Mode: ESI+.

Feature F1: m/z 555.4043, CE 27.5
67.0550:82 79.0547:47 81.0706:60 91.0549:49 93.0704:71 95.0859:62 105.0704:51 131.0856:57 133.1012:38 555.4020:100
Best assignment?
By mass alone: 133.1012 C10H13+, 131.0856 C10H11+, 105.0704 C8H9+, 95.0859 C7H11+, 93.0704 C7H9+, 91.0549 C7H7+, 79.0547 C6H7+. Possible markers: 91.0549 (benzyl or tropylium). No formula scored well. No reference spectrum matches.

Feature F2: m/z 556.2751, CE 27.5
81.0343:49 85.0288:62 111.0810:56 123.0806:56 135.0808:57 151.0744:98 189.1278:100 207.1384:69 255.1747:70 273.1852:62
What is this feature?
Best ion formula, uncertain: C27H42NO11+. Confidence 0.59.
Assigned peaks: m/z 81.0343 C5H5O+; m/z 85.0288 C4H5O2+; m/z 111.0810 C7H11O+; m/z 123.0806 C8H11O+; m/z 135.0808 C9H11O+; m/z 189.1278 C13H17O+; m/z 207.1384 C13H19O2+; m/z 255.1747 C18H23O+; m/z 273.1852 C18H25O2+

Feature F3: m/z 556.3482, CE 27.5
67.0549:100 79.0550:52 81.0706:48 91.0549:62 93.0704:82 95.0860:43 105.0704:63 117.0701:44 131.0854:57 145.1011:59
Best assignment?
Best ion formula, uncertain: C29H50NO9+. Confidence 0.70.
Assigned peaks: m/z 67.0549 C5H7+; m/z 79.0550 C6H7+; m/z 81.0706 C6H9+; m/z 91.0549 C7H7+; m/z 93.0704 C7H9+; m/z 95.0860 C7H11+; m/z 105.0704 C8H9+; m/z 117.0701 C9H9+; m/z 131.0854 C10H11+; m/z 145.1011 C11H13+
Chance of each structure for C29H46O9 [M+NH4]+: CCC(O)C(C)C(=O)OCC(C)C=CC=C(C)C1OC(=O)CC(O)CCC(C)(O)C(OC(C)=O)C=CC1C: 0.13; other: 0.87

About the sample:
Study organism: Physcomitrium patens
Mass spectrometer: Q Exactive
Project: Reference metabolome of Physcomitrium patens, several tissues, redundant spectra removed
